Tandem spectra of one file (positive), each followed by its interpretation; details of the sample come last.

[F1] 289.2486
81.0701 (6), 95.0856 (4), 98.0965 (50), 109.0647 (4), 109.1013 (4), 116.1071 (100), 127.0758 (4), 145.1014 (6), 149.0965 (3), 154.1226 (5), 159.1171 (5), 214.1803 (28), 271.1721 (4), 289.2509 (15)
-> C15H33N2O3+; most likely C15H32N2O3 as [M+H]+. No structure assigned. (p = 0.83). It comes off at 6.8 min.
Peaks:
81.0701: C6H9+
98.0965: C6H12N+ (loss of C9H21NO3)
116.1071: C6H14NO+ (loss of C9H19NO2)
145.1014: C11H13+ (loss of C4H20N2O3)
154.1226: C9H16NO+ (loss of C6H17NO2)
214.1803: C12H24NO2+ (loss of C3H9NO)
289.2509: C15H33N2O3+ (precursor)

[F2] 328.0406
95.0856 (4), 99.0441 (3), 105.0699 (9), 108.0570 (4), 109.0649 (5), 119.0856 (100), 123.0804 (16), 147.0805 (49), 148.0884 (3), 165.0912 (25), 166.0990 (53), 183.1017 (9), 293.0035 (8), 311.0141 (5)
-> Low-mass fragments fit 123.0804 C8H11O+, 119.0856 C9H11+, 105.0699 C8H9+. Tentative formulas, best first: C14H15ClNO4S+, score 0.42. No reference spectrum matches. It comes off at 7.0 min.

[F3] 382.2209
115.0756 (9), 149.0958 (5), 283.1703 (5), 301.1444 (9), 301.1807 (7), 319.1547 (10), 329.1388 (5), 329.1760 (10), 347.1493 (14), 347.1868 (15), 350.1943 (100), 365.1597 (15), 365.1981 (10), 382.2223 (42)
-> Tentative composition C18H33NNaO6+. This ion alone may not settle the call. (p = 0.88). It comes off at 6.8 min.
Peaks:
115.0756: C6H11O2+
149.0958: C10H13O+
350.1943: C17H29NNaO5+ (loss of CH4O)
382.2223: C18H33NNaO6+ (precursor)

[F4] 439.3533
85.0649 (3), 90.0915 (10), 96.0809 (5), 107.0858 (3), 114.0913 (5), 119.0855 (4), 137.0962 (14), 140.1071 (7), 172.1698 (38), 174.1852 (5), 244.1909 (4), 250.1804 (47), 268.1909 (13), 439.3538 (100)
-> Tentative composition C25H47N2O4+. (p = 0.72). It comes off at 6.9 min.
Peaks:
85.0649: C5H9O+
90.0915: C4H12NO+
96.0809: C6H10N+
107.0858: C8H11+
114.0913: C6H12NO+
119.0855: C9H11+
137.0962: C9H13O+
140.1071: C8H14NO+
172.1698: C10H22NO+
174.1852: C10H24NO+
244.1909: C13H26NO3+ (loss of C12H21NO)
250.1804: C15H24NO2+ (loss of C10H23NO2)
268.1909: C15H26NO3+ (loss of C10H21NO)
439.3538: C25H47N2O4+ (precursor)

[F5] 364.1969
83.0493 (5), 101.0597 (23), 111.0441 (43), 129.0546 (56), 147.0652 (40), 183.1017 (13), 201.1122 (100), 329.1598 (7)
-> [M+NH4]+ of C16H26O8; a weak lead is 6-[4-(5-carboxypentanoyloxy)butoxy]-6-oxohexanoic acid, O=C(O)CCCCC(=O)OCCCCOC(=O)CCCCC(=O)O or something close to it. Likely class: Carboxylic acids and derivatives. (p = 0.51). It comes off at 6.7 min.
Candidates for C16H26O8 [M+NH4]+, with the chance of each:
6-[4-(5-carboxypentanoyloxy)butoxy]-6-oxohexanoic acid, O=C(O)CCCCC(=O)OCCCCOC(=O)CCCCC(=O)O: 0.41
6-[3-(5-carboxypentanoyloxy)butoxy]-6-oxohexanoic acid, CC(CCOC(=O)CCCCC(=O)O)OC(=O)CCCCC(=O)O: 0.15
not listed: 0.44
Peaks:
83.0493: C5H7O+
101.0597: C5H9O2+
111.0441: C6H7O2+
129.0546: C6H9O3+
147.0652: C6H11O4+
183.1017: C10H15O3+ (loss of C6H15NO5)
201.1122: C10H17O4+ (loss of C6H13NO4)
329.1598: C16H25O7+ (loss of H2O + NH3)

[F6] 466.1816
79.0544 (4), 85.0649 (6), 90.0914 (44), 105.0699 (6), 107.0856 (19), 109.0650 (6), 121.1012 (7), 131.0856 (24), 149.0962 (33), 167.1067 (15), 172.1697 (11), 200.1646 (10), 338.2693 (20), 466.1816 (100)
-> Low-mass fragments fit 172.1697 C10H22NO+, 167.1067 C10H15O2+, 149.0962 C10H13O+, 131.0856 C10H11+, 121.1012 C9H13+, 109.0650 C7H9O+, 107.0856 C8H11+, 105.0699 C8H9+, 90.0914 C4H12NO+, 85.0649 C5H9O+, 79.0544 C6H7+. Tentative formulas, best first: C21H28N3O9+, score 0.15. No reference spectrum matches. It comes off at 7.0 min.

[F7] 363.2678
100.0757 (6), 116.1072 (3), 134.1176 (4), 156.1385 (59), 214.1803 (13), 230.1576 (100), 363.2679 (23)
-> Low-mass fragments fit 156.1385 C9H18NO+, 100.0757 C5H10NO+. Tentative formulas, best first: C18H39N2O3S+, score 0.11. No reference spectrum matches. It comes off at 7.1 min.

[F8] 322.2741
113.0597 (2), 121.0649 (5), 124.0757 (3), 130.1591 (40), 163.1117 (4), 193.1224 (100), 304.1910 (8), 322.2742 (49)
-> C20H36NO2+; most likely C20H35NO2 as [M+H]+. No structure assigned. (p = 0.76). It comes off at 7.1 min.
Peaks:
121.0649: C8H9O+
130.1591: C8H20N+ (loss of C12H16O2)
193.1224: C12H17O2+ (loss of C8H19N)
322.2742: C20H36NO2+ (precursor)

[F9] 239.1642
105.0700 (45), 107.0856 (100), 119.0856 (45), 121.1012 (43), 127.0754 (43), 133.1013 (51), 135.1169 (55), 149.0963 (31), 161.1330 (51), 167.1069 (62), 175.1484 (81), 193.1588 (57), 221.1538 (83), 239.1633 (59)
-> C14H23O3+; most likely C14H22O3 as [M+H]+. No structure assigned. (p = 0.86). It comes off at 7.0 min.
Peaks:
105.0700: C8H9+ (loss of C6H14O3)
107.0856: C8H11+ (loss of C6H12O3)
119.0856: C9H11+ (loss of C5H12O3)
121.1012: C9H13+ (loss of C5H10O3)
127.0754: C7H11O2+ (loss of C7H12O)
133.1013: C10H13+ (loss of C4H10O3)
135.1169: C10H15+ (loss of C4H8O3)
149.0963: C10H13O+ (loss of C4H10O2)
161.1330: C12H17+ (loss of C2H6O3)
167.1069: C10H15O2+ (loss of C4H8O)
175.1484: C13H19+ (loss of CH2O2 + H2O)
193.1588: C13H21O+ (loss of CH2O2)
221.1538: C14H21O2+ (loss of H2O)
239.1633: C14H23O3+ (precursor)

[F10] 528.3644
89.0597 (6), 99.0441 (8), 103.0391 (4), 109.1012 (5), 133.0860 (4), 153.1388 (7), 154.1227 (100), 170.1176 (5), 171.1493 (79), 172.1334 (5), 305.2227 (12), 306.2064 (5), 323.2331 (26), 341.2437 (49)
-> C27H50N3O7+; most likely C27H49N3O7 as [M+H]+. No structure assigned. A better scan would help confirm this. (p = 0.80). It comes off at 6.8 min.
Peaks:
99.0441: C5H7O2+
103.0391: C4H7O3+
109.1012: C8H13+
153.1388: C9H17N2+
154.1227: C9H16NO+
170.1176: C9H16NO2+
171.1493: C9H19N2O+
172.1334: C9H18NO2+
305.2227: C18H29N2O2+
306.2064: C18H28NO3+
323.2331: C18H31N2O3+
341.2437: C18H33N2O4+ (loss of C9H17NO3)

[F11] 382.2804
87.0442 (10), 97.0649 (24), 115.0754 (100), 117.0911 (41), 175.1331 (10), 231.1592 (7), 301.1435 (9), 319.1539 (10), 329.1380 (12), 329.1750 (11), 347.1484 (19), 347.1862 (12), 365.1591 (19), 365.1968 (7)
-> C18H40NO7+; most likely C18H36O7 as [M+NH4]+. No structure assigned. A better scan would help confirm this. (p = 0.91). It comes off at 6.6 min.
Peaks:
87.0442: C4H7O2+
97.0649: C6H9O+
115.0754: C6H11O2+
117.0911: C6H13O2+
175.1331: C9H19O3+

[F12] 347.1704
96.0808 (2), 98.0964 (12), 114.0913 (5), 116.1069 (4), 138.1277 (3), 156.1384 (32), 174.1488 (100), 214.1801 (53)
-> Composition C16H27O8+; not identified further. A better scan would help confirm this. Much of the strong signal is not assigned to this ion. It comes off at 6.7 min.

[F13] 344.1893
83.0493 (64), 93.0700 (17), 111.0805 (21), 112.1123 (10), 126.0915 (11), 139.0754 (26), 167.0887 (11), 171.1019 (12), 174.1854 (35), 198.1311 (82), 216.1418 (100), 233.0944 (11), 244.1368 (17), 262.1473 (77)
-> C17H30NO4S+; most likely C17H29NO4S as [M+H]+. No structure assigned. A better scan would help confirm this. (p = 0.81). It comes off at 6.9 min.
Peaks:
83.0493: C5H7O+
93.0700: C7H9+
111.0805: C7H11O+
112.1123: C7H14N+
126.0915: C7H12NO+
139.0754: C8H11O2+
167.0887: C10H15S+ (loss of C7H15NO4)
171.1019: C9H15O3+ (loss of C8H15NOS)
174.1854: C10H24NO+ (loss of C7H6O3S)
198.1311: C11H20NS+ (loss of C6H10O4)
216.1418: C11H22NOS+ (loss of C6H8O3)
244.1368: C12H22NO2S+ (loss of C5H8O2)
262.1473: C12H24NO3S+ (loss of C5H6O)

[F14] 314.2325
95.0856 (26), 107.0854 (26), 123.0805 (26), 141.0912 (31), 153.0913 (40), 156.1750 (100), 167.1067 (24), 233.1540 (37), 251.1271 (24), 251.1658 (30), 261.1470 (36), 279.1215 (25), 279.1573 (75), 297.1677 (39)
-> Tentative composition C17H32NO4+. (p = 0.64). It comes off at 6.9 min.
Peaks:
95.0856: C7H11+
107.0854: C8H11+
123.0805: C8H11O+ (loss of C9H21NO3)
141.0912: C8H13O2+ (loss of C9H19NO2)
153.0913: C9H13O2+ (loss of C8H19NO2)
156.1750: C10H22N+ (loss of C7H10O4)
167.1067: C10H15O2+ (loss of C7H17NO2)
233.1540: C15H21O2+ (loss of C2H11NO2)

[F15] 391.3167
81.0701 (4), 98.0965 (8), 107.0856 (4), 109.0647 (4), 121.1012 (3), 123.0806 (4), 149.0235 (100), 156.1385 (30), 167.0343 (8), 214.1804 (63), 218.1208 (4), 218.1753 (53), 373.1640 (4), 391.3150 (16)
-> Low-mass fragments fit 156.1385 C9H18NO+, 98.0965 C6H12N+. Formula: undetermined. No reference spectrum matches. It comes off at 6.9 min.

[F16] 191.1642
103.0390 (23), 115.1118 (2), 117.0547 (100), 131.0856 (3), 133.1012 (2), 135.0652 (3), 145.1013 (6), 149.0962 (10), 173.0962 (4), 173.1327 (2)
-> Tentative composition C10H23O3+. This ion alone may not settle the call. Much of the strong signal is not assigned to this ion. It comes off at 7.1 min.

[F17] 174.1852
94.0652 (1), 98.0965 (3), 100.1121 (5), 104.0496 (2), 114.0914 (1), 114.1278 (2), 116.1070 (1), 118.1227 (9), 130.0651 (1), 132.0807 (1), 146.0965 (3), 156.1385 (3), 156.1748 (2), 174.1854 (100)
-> [M+H]+ of C10H23NO; a weak lead is 2-(dibutylamino)ethanol, CCCCN(CCO)CCCC or something close to it. Likely class: Organonitrogen compounds. (p = 0.50). It comes off at 6.9 min.
Candidates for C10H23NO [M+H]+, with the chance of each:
2-(dibutylamino)ethanol, CCCCN(CCO)CCCC: 0.35
not listed: 0.65
Peaks:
100.1121: C6H14N+ (loss of C4H10O)
114.1278: C7H16N+ (loss of C3H8O)
116.1070: C6H14NO+ (loss of C4H10)
118.1227: C6H16NO+ (loss of C4H8)
156.1748: C10H22N+ (loss of H2O)
174.1854: C10H24NO+ (precursor)

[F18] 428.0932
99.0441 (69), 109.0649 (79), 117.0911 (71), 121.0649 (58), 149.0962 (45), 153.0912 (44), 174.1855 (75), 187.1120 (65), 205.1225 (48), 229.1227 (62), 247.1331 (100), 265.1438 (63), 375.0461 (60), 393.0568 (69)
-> Losses from the precursor: H2O + NH3 to 393.0568. Low-mass fragments fit 174.1855 C10H24NO+, 153.0912 C9H13O2+, 149.0962 C10H13O+, 121.0649 C8H9O+, 117.0911 C6H13O2+, 109.0649 C7H9O+, 99.0441 C5H7O2+. Tentative formulas, best first: C12H24NNaO12P+, score 0.11. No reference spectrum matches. It comes off at 6.6 min.

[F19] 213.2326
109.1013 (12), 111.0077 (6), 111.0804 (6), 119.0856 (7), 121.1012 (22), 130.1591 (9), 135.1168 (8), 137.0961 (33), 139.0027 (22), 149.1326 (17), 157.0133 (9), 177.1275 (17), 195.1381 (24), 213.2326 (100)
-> Low-mass fragments fit 130.1591 C8H20N+. Formula: undetermined. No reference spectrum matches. It comes off at 7.0 min.

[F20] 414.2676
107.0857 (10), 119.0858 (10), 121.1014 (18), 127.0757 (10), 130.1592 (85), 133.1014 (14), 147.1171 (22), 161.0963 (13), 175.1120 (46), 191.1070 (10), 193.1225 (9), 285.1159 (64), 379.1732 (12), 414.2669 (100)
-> C22H40NO4S+; most likely C22H39NO4S as [M+H]+. No structure assigned. (p = 0.85). It comes off at 7.0 min.
Peaks:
107.0857: C8H11+
119.0858: C9H11+
121.1014: C9H13+
127.0757: C7H11O2+
130.1592: C8H20N+
133.1014: C10H13+
147.1171: C11H15+
161.0963: C11H13O+
175.1120: C12H15O+
191.1070: C12H15O2+
193.1225: C12H17O2+
285.1159: C14H21O4S+ (loss of C8H19N)
414.2669: C22H40NO4S+ (precursor)

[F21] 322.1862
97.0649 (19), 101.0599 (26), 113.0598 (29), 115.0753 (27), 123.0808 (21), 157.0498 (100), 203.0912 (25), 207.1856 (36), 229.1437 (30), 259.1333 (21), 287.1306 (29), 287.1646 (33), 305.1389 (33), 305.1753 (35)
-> C14H28NO7+; most likely C14H24O7 as [M+NH4]+. No structure assigned. A better scan would help confirm this. (p = 0.88). It comes off at 7.1 min.
Peaks:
97.0649: C6H9O+
101.0599: C5H9O2+
113.0598: C6H9O2+
115.0753: C6H11O2+
123.0808: C8H11O+ (loss of C6H17NO6)
157.0498: C7H9O4+ (loss of C7H19NO3)
203.0912: C9H15O5+ (loss of C5H13NO2)
229.1437: C12H21O4+ (loss of C2H7NO3)

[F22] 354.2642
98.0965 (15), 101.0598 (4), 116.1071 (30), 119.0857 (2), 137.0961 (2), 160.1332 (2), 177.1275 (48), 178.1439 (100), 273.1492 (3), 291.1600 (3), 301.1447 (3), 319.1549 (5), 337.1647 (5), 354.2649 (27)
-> C20H36NO4+; most likely C20H35NO4 as [M+H]+. No structure assigned. Likely class: Benzene and substituted derivatives. (p = 0.87). It comes off at 6.6 min.
Peaks:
98.0965: C6H12N+
101.0598: C5H9O2+
116.1071: C6H14NO+
177.1275: C12H17O+ (loss of C8H19NO3)
178.1439: C8H20NO3+ (loss of C12H16O)
354.2649: C20H36NO4+ (precursor)

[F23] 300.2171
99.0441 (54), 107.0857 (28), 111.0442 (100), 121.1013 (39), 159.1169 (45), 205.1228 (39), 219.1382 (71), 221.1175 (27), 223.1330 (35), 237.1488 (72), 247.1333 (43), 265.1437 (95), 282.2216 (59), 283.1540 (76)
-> C16H30NO4+; most likely C16H26O4 as [M+NH4]+. No structure assigned. (p = 0.84). It comes off at 7.1 min.
Peaks:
99.0441: C5H7O2+
107.0857: C8H11+ (loss of C8H19NO4)
111.0442: C6H7O2+ (loss of C10H23NO2)
121.1013: C9H13+ (loss of C7H17NO4)
159.1169: C12H15+ (loss of C4H15NO4)
205.1228: C13H17O2+ (loss of C3H13NO2)
219.1382: C14H19O2+ (loss of C2H11NO2)
223.1330: C13H19O3+ (loss of C3H11NO)
237.1488: C14H21O3+ (loss of C2H9NO)

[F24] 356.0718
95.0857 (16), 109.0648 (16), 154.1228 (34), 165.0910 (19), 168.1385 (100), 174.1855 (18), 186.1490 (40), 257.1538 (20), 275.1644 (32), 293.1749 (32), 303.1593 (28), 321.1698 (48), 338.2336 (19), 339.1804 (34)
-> Low-mass fragments fit 154.1228 C9H16NO+, 109.0648 C7H9O+, 95.0857 C7H11+. Formula: undetermined. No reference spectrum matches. It comes off at 7.0 min.

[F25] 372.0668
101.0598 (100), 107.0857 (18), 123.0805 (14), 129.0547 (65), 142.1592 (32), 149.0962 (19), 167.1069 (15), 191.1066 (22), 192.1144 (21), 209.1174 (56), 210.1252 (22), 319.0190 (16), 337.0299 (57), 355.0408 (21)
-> Losses from the precursor: NH3 to 355.0408, H2O + NH3 to 337.0299. Tentative formulas, best first: C15H19NO6PS+, score 0.52; C16H19ClNO5S+, score 0.16. The first would be C15H18NO6PS as [M+H]+. If C15H19NO6PS+: main product ions: 355.0408 C15H16O6PS+, 337.0299 C15H14O5PS+, 319.0190 C15H12O4PS+, 209.1174 C12H17O3+, 191.1066 C12H15O2+, 167.1069 C10H15O2+, 149.0962 C10H13O+, 129.0547 C6H9O3+, 123.0805 C8H11O+, 107.0857 C8H11+, 101.0598 C5H9O2+. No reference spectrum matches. It comes off at 6.9 min.

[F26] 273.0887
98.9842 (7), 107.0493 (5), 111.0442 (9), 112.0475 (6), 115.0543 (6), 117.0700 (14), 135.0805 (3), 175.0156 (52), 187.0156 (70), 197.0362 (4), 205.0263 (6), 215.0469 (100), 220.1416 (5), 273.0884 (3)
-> Tentative composition C12H18O5P+. (p = 0.78). It comes off at 7.1 min.
Peaks:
98.9842: H4O4P+ (loss of C12H14O)
107.0493: C7H7O+ (loss of C5H11O4P)
111.0442: C6H7O2+ (loss of C6H11O3P)
115.0543: C9H7+ (loss of C3H11O5P)
117.0700: C9H9+ (loss of C3H9O5P)
175.0156: C6H8O4P+ (loss of C6H10O)
187.0156: C7H8O4P+ (loss of C5H10O)
197.0362: C9H10O3P+ (loss of C3H8O2)
205.0263: C7H10O5P+ (loss of C5H8)
215.0469: C9H12O4P+ (loss of C3H6O)
273.0884: C12H18O5P+ (precursor)

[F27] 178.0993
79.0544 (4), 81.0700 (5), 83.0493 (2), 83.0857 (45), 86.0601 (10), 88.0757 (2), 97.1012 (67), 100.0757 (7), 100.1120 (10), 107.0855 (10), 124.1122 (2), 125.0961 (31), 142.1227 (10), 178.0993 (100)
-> Tentatively 8-chlorooctanamide, NC(=O)CCCCCCCCl (C8H16ClNO, [M+H]+). Likely class: Fatty Acyls. (p = 0.64). It comes off at 6.7 min.
Candidates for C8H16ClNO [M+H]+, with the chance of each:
8-chlorooctanamide, NC(=O)CCCCCCCCl: 0.64
not listed: 0.36
Peaks:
79.0544: C6H7+ (loss of C2H10ClNO)
81.0700: C6H9+ (loss of C2H8ClNO)
83.0857: C6H11+ (loss of C2H6ClNO)
86.0601: C4H8NO+ (loss of C4H9Cl)
97.1012: C7H13+ (loss of CH4ClNO)
100.0757: C5H10NO+ (loss of C3H7Cl)
100.1120: C6H14N+ (loss of C2H3ClO)
142.1227: C8H16NO+ (loss of HCl)
178.0993: C8H17ClNO+ (precursor)

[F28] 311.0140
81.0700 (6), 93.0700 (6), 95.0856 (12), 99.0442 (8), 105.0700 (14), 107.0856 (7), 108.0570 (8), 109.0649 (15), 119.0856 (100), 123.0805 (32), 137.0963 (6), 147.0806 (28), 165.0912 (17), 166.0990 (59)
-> Low-mass fragments fit 109.0649 C7H9O+, 107.0856 C8H11+, 105.0700 C8H9+, 99.0442 C5H7O2+, 95.0856 C7H11+, 93.0700 C7H9+, 81.0700 C6H9+. Formula: undetermined. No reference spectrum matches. It comes off at 6.9 min.

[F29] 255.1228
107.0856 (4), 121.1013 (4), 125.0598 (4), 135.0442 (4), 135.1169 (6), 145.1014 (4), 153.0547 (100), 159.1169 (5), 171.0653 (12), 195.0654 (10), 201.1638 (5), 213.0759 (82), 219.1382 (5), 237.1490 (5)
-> C13H19O5+; most likely C13H18O5 as [M+H]+. No structure assigned. (p = 0.84). It comes off at 6.8 min.
Peaks:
107.0856: C8H11+ (loss of C5H8O5)
121.1013: C9H13+ (loss of C4H6O5)
125.0598: C7H9O2+ (loss of C6H10O3)
135.0442: C8H7O2+ (loss of C5H12O3)
135.1169: C10H15+ (loss of C3H4O5)
153.0547: C8H9O3+ (loss of C5H10O2)
159.1169: C12H15+ (loss of CH4O5)
171.0653: C8H11O4+ (loss of C5H8O)
195.0654: C10H11O4+ (loss of C3H8O)
213.0759: C10H13O5+ (loss of C3H6)

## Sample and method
Source given for the study: environmental samples
Acquired on: Q Exactive
Preparation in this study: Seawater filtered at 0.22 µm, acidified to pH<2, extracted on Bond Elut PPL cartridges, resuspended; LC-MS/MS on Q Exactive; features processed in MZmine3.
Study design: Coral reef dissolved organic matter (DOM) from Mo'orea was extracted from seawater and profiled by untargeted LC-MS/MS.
Material: seawater DOM (PPL extract)
Method: Q Exactive LC-MS/MS, PPL extract
Setting: coral reef, Mo'orea
Data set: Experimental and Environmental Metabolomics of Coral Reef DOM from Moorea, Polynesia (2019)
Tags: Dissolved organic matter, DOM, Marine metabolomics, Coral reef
